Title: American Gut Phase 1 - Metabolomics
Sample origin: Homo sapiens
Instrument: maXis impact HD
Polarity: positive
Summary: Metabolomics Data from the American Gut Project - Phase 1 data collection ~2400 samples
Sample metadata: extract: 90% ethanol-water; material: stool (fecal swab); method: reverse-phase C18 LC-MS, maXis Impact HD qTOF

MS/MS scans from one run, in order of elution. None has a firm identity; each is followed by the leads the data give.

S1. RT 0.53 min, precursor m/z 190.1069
82.0625	43
84.0798	116	C5H10N+
85.0646	210	C5H9O+
86.0960	409	C5H12N+
87.0974	46
90.0557	49
101.0773	44
102.0912	222	C5H12NO+ (loss of C3H4O3)
129.0819	53
137.0273	49
143.0829	49
143.1033	50
144.1007	999	C7H14NO2+ (loss of CH2O2)
144.1371	47
145.1061	145
154.0822	44
162.0510	53
190.1066	614	precursor
Assignment: Composition C8H16NO4+; not identified further. This scan alone may not settle the call.

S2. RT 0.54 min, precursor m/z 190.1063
84.0801	81	C5H10N+
85.0634	197	C5H9O+
86.0940	82
102.0912	269	C5H12NO+ (loss of C3H4O3)
104.0291	41
113.9995	41
130.0879	65
142.1187	41
143.0431	42
144.1007	999	C7H14NO2+ (loss of CH2O2)
144.1421	63
148.0935	258
172.0974	79
190.1055	864	precursor
Assignment: Composition C8H16NO4+; not identified further. This scan alone may not settle the call.

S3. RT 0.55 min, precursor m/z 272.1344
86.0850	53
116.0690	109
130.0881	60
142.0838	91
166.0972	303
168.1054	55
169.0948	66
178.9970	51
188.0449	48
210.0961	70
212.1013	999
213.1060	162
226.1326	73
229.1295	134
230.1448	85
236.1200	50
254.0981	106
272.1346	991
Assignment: Small ions: 116.0690 C5H10NO2+.

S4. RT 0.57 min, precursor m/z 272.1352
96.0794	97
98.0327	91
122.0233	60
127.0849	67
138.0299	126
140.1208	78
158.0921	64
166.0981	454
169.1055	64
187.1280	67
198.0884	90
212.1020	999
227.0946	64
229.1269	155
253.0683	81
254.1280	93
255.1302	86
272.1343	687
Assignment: Losses from the precursor: HNCO to 229.1269.

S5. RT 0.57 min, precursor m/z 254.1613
90.0545	36	C3H8NO2+
110.0712	273	C5H8N3+
112.0207	36
119.0491	39	C8H7O+
120.0794	159	C8H10N+
122.0951	42	C8H12N+
125.0739	75
136.0794	60
137.0462	104
167.1179	54
168.1204	50
189.0052	40
195.1106	573	C10H15N2O2+ (loss of CH5N3)
196.1157	155
209.1404	105
214.0218	41
214.0837	39
254.1604	999	precursor
Assignment: C11H20N5O2+; most likely C11H19N5O2 as [M+H]+. No structure assigned. Likely class: Carboxylic acids and derivatives. This scan alone may not settle the call.
Chance of each structure for C11H19N5O2 [M+H]+: Verpacamide A, NC(N)=NCCCC1NC(=O)C2CCCN2C1=O, p=0.41 | other, p=0.59

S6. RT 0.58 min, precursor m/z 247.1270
84.0432	169	C4H6NO+
84.0796	80	C5H10N+
118.0844	420	C5H12NO2+
119.0859	127
129.1014	49	C6H13N2O+
130.0461	66
131.0550	66
144.0399	34
156.1008	37	C8H14NO2+ (loss of C2H5NO3)
184.0977	158
193.0955	35	C10H13N2O2+ (loss of 3 H2O)
221.0878	40
224.1115	44
229.0956	58
229.1205	125
229.1545	48
230.1008	144	C10H16NO5+ (loss of NH3)
247.1268	999	precursor
Assignment: Ion formula probably C10H19N2O5+. Likely class: Carboxylic acids and derivatives.
Chance of each structure for C10H18N2O5 [M+H]+: 2-amino-5-[[(1S)-1-carboxybutyl]amino]-5-oxopentanoic acid, CCCC(NC(=O)CCC(N)C(=O)O)C(=O)O, p=0.32 | gamma-glutamylvaline, CC(C)C(NC(=O)CCC(N)C(=O)O)C(=O)O, p=0.15 | other, p=0.53

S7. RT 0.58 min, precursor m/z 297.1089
85.0390	124	C3H5N2O+
88.0348	117
107.0501	110
123.0434	163	C7H7O2+
132.1070	76
136.0742	999	C8H10NO+
137.0779	115
165.0525	334	C9H9O3+
166.0636	219	C12H8N+
182.0779	433
198.9694	78
205.0938	94
215.8714	99
251.0987	522	C12H15N2O4+ (loss of CH2O2)
252.9319	81
262.0670	150	C13H12NO5+ (loss of H2O + NH3)
279.0959	110	C13H15N2O5+ (loss of H2O)
295.0649	97
Assignment: C13H17N2O6+; most likely C13H16N2O6 as [M+H]+. No structure assigned. Likely class: Carboxylic acids and derivatives.
Chance of each structure for C13H16N2O6 [M+H]+: Aspartyltyrosine, NC(CC(=O)O)C(=O)NC(Cc1ccc(O)cc1)C(=O)O, p=0.39 | NC(CC(=O)NC(Cc1ccc(O)cc1)C(=O)O)C(=O)O, p=0.09 | other, p=0.52

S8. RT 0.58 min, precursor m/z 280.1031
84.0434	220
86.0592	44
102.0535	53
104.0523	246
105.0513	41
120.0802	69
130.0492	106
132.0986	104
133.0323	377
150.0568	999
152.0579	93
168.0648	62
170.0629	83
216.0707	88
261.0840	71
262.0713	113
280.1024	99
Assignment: Small ions: 130.0492 C5H8NO3+, 120.0802 C8H10N+, 102.0535 C4H8NO2+, 84.0434 C4H6NO+.

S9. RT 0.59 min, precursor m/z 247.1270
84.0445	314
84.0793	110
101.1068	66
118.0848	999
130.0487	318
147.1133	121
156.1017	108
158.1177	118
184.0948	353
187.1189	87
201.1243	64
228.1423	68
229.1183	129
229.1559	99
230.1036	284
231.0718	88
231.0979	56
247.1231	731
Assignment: Losses from the precursor: C5H7NO3 to 118.0848. Small ions: 156.1017 C8H14NO2+, 130.0487 C5H8NO3+, 118.0848 C5H12NO2+, 101.1068 C5H13N2+, 84.0793 C5H10N+, 84.0445 C4H6NO+.

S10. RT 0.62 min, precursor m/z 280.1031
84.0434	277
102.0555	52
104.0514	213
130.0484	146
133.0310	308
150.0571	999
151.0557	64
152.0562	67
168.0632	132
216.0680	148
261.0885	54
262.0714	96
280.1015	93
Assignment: Small ions: 130.0484 C5H8NO3+, 84.0434 C4H6NO+. Formula candidates: C11H22NO3S2+ 0.32.

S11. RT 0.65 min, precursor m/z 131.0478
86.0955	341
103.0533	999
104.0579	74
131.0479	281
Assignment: Losses from the precursor: CO to 103.0533. Small ions: 103.0533 C8H7+.

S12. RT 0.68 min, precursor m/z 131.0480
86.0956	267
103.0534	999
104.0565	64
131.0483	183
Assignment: Losses from the precursor: CO to 103.0534. Small ions: 103.0534 C8H7+.

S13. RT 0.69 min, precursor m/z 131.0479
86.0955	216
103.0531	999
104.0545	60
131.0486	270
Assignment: Losses from the precursor: CO to 103.0531. Small ions: 103.0531 C8H7+.

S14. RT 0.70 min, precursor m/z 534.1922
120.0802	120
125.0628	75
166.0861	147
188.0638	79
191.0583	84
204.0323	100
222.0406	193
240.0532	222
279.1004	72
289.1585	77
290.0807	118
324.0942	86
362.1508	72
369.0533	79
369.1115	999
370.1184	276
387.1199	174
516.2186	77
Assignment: Small ions: 166.0861 C9H12NO2+, 120.0802 C8H10N+. Formula candidates: C21H32N3O13+ 0.11.

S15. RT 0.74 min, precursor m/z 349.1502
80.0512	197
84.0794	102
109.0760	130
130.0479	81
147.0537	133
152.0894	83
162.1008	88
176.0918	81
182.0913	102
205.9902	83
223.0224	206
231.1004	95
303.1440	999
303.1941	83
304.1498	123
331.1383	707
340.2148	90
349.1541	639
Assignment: Losses from the precursor: H2O to 331.1383, CH2O2 to 303.1440. Small ions: 109.0760 C6H9N2+, 84.0794 C5H10N+.

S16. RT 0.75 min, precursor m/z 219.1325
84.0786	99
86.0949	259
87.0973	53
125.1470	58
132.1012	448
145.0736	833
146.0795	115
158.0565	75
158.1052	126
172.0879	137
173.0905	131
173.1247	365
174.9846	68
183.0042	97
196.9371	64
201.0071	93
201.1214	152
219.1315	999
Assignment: C9H19N2O4+; most likely C9H18N2O4 as [M+H]+. No structure assigned.

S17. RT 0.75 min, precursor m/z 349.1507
118.0624	106
122.0245	184
122.0574	171
138.1001	106	C7H12N3+
153.0622	143
172.0825	103
182.0902	199	C8H12N3O2+
187.1072	128	C8H15N2O3+
195.0242	202
218.1564	131
223.0233	159
259.1467	237
285.1300	190
303.1434	952	C15H19N4O3+ (loss of CH2O2)
331.1076	128
331.1389	545	C16H19N4O4+ (loss of H2O)
332.1362	112
349.1493	999	precursor
Assignment: C16H21N4O5+; most likely C16H20N4O5 as [M+H]+. No structure assigned. This scan alone may not settle the call.

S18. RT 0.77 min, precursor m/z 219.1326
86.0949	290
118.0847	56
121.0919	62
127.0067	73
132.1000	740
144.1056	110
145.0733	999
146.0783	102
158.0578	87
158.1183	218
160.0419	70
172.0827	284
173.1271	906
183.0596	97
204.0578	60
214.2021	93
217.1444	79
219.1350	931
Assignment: Losses from the precursor: CH2O2 to 173.1271. Formula candidates: C9H19N2O4+ 0.78. Top candidate: [M+H]+ of C9H18N2O4. If C9H19N2O4+: fragments: 173.1271 C8H17N2O2+, 132.1000 C6H14NO2+, 118.0847 C5H12NO2+, 86.0949 C5H12N+. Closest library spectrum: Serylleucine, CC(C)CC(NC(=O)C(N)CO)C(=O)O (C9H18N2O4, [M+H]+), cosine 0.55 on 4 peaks; too weak to name it.

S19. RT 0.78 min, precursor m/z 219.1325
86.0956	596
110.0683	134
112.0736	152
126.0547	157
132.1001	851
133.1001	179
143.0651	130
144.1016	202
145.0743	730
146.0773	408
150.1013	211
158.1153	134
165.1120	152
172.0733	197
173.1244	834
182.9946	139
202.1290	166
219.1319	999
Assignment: C9H19N2O4+; most likely C9H18N2O4 as [M+H]+. No structure assigned.

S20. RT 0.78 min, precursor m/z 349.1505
109.0781	259
130.0512	114
134.0598	241	C8H8NO+
138.1045	105
147.0512	101
148.0748	127	C9H10NO+
182.0936	125	C13H12N+
183.0906	103	C12H11N2+
215.1375	96
231.0444	105
259.1525	136	C14H19N4O+ (loss of C2H2O4)
294.0534	90
303.1437	653	C15H19N4O3+ (loss of CH2O2)
304.1496	149
313.0854	94
331.1371	614	C16H19N4O4+ (loss of H2O)
332.1439	94
349.1490	999	precursor
Assignment: C16H21N4O5+; most likely C16H20N4O5 as [M+H]+. No structure assigned. This scan alone may not settle the call.

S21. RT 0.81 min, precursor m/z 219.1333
86.0929	61
87.0970	40
118.0800	33
130.0661	36
132.0385	50
132.1012	418	C6H14NO2+ (loss of C3H5NO2)
145.0740	602
146.0833	54
154.9730	33
155.0573	37
158.1165	49	C8H16NO2+ (loss of CH3NO2)
159.0062	37
172.0309	96
172.0795	51
173.1274	346	C8H17N2O2+ (loss of CH2O2)
201.0673	49
201.1220	76	C9H17N2O3+ (loss of H2O)
219.1327	999	precursor
Assignment: Composition C9H19N2O4+; not identified further. Likely class: Carboxylic acids and derivatives.

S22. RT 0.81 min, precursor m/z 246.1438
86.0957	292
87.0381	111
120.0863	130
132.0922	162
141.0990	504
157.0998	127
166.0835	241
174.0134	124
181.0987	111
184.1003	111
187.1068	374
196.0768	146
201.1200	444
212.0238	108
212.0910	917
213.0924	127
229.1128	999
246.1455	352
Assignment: Ion formula probably C10H20N3O4+. Some main peaks are unassigned, so the spectrum may be mixed.

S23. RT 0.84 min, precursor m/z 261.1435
84.0430	133	C4H6NO+
86.0958	140	C5H12N+
107.0018	54
128.0681	55
132.0997	68	C6H14NO2+
160.1132	57
164.0463	54
171.0244	55
185.1293	105
197.1245	362
212.0617	58
213.9786	73
226.1164	73
242.1463	198
243.1329	999	C11H19N2O4+ (loss of H2O)
244.1386	83
244.9668	54
245.1467	75
Assignment: [M+H]+ of C11H20N2O5; a weak lead is gamma-Glutamylleucine, CC(C)CC(NC(=O)CCC(N)C(=O)O)C(=O)O or something close to it.
Chance of each structure for C11H20N2O5 [M+H]+: gamma-Glutamylleucine, CC(C)CC(NC(=O)CCC(N)C(=O)O)C(=O)O, p=0.45 | other, p=0.55

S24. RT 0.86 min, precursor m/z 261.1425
83.0567	106
84.0424	264
86.0957	194	C5H12N+
102.0520	297
115.9844	108
129.0650	325	C5H9N2O2+
152.0841	106
189.0666	88
197.1269	999	C10H17N2O2+ (loss of CH2O2 + H2O)
198.1281	221
202.9473	106
213.9910	101
214.1389	101
215.9814	322
242.1513	468
242.9752	154
243.1323	830	C11H19N2O4+ (loss of H2O)
245.1455	88
Assignment: C11H21N2O5+; most likely C11H20N2O5 as [M+H]+. No structure assigned. Likely class: Carboxylic acids and derivatives.
Chance of each structure for C11H20N2O5 [M+H]+: gamma-Glutamylleucine, CC(C)CC(NC(=O)CCC(N)C(=O)O)C(=O)O, p=0.15 | other, p=0.85

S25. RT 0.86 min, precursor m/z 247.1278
86.0942	364
87.0532	267
132.1009	748	C6H14NO2+
141.1013	362	C7H13N2O+
166.0848	468	C9H12NO2+ (loss of CH7NO3)
167.0969	152
183.1086	91
187.1056	622	C8H15N2O3+ (loss of C2H4O2)
200.1384	340
201.1233	784	C9H17N2O3+ (loss of CH2O2)
202.1332	134
212.0910	679	C10H14NO4+ (loss of H2O + NH3)
216.1051	93
225.1228	119
228.1338	115
229.1167	999	C10H17N2O4+ (loss of H2O)
230.1110	186
247.1257	981	precursor
Assignment: [M+H]+ of C10H18N2O5; a weak lead is aspartylleucine, CC(C)CC(NC(=O)C(N)CC(=O)O)C(=O)O or something close to it. Likely class: Carboxylic acids and derivatives.
Chance of each structure for C10H18N2O5 [M+H]+: aspartylleucine, CC(C)CC(NC(=O)C(N)CC(=O)O)C(=O)O, p=0.58 | Asp-Ile, CCC(C)C(NC(=O)C(N)CC(=O)O)C(=O)O, p=0.11 | other, p=0.31
